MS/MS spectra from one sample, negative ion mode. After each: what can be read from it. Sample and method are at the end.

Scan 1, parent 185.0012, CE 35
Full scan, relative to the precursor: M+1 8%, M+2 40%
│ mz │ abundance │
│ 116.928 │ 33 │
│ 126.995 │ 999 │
[M-H]- of C8H7ClO3, probably 4-Chlorophenoxyacetic Acid, O=C(O)COc1ccc(Cl)cc1. Confidence 0.71. It comes off at 8.1 min.
Possible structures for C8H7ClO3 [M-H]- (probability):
- 4-Chlorophenoxyacetic Acid, O=C(O)COc1ccc(Cl)cc1: 0.71
- 2-chlorophenoxyacetic acid, O=C(O)COc1ccccc1Cl: 0.06
- 3-Chlorophenoxyacetic acid, O=C(O)COc1cccc(Cl)c1: 0.04
- none of these: 0.19
Assigned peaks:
- m/z 126.995 C6H4ClO- (piece *Oc1ccc(Cl)cc1)

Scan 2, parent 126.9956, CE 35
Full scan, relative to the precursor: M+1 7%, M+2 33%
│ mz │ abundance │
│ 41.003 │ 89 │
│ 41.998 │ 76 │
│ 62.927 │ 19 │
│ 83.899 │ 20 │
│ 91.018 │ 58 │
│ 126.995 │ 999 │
Likely formula C6H5ClO ([M-H]-, ion C6H4ClO-). Confidence 0.78. It comes off at 8.1 min.
Possible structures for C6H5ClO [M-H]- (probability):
- 2-Chlorophenol, Oc1ccccc1Cl: 0.39
- 4-Chlorophenol, Oc1ccc(Cl)cc1: 0.25
- 3-Chlorophenol, Oc1cccc(Cl)c1: 0.23
- none of these: 0.13
Assigned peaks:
- m/z 126.995 C6H4ClO- (precursor)
- m/z 41.003 C2HO-

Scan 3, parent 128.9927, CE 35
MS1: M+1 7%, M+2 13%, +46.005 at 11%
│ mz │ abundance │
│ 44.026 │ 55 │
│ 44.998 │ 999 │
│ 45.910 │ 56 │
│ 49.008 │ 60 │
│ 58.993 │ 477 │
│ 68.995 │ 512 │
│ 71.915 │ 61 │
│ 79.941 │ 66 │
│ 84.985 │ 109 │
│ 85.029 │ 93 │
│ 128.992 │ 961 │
Tentative composition C6H4ClO-. What was isolated is the M+2 isotope of that ion. It comes off at 8.1 min.

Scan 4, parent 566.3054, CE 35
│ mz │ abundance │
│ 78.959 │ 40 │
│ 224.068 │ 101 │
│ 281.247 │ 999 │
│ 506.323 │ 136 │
Likely formula C30H46O10 ([M-H]-, ion C30H45O10-). What was isolated is the M+1 isotope of that ion. Confidence 0.89. The spectrum may be mixed. It comes off at 8.2 min.

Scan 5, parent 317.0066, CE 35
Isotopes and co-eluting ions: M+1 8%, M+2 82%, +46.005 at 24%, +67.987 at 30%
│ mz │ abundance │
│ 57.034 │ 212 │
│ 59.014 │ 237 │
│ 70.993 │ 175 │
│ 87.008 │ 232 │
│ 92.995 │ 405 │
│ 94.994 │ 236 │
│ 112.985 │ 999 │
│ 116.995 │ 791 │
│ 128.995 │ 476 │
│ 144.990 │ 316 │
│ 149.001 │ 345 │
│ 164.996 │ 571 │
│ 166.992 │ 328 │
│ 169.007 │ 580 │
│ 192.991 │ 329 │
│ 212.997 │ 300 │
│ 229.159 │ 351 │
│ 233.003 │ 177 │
Ranked ion formulas (unconfirmed): C10H5F3N4O3P-, score 0.30. It comes off at 8.2 min.

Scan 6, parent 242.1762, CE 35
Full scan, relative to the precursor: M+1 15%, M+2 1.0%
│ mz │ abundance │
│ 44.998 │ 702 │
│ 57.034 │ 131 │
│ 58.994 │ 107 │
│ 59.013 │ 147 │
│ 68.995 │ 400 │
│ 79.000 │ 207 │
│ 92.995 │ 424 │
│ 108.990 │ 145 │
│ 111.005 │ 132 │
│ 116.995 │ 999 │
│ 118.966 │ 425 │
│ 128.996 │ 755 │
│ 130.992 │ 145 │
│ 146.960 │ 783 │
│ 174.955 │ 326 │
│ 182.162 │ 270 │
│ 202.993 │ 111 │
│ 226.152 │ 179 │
Composition C13H24NO3-; not identified further. A better scan would help confirm this. Much of the strong signal is not assigned to this ion. It comes off at 8.2 min.

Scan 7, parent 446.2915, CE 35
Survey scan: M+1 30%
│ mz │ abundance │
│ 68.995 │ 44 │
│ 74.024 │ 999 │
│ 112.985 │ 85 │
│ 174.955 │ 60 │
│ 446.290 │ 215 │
Likely formula C26H41NO5 ([M-H]-, ion C26H40NO5-). Confidence 0.71. It comes off at 8.2 min.
Assigned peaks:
- m/z 446.290 C26H40NO5- (precursor)
- m/z 74.024 C2H4NO2-

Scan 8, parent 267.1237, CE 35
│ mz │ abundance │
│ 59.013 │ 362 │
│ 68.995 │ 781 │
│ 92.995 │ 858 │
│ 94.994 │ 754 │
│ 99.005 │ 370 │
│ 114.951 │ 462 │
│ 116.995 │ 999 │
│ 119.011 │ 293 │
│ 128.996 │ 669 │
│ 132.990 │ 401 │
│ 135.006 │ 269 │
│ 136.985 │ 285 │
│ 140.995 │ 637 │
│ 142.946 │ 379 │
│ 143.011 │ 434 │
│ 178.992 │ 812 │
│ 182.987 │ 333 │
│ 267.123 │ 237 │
Tentative composition C14H19O5-. Much of the strong signal is not assigned to this ion. The spectrum may be mixed. It comes off at 8.3 min.

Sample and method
Source: Homo sapiens
Mass spectrometer: Thermo Orbitrap Fusion Lumos Tribrid
Preparation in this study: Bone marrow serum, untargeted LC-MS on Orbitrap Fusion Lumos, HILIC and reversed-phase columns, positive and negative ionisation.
Run details: time: day 28 after CAR T infusion; clinical group: leukemia, long-term responder to CD19 CAR T therapy; material: bone marrow serum; method: reversed-phase negative; treatment: CD19 CAR T cell therapy
Project: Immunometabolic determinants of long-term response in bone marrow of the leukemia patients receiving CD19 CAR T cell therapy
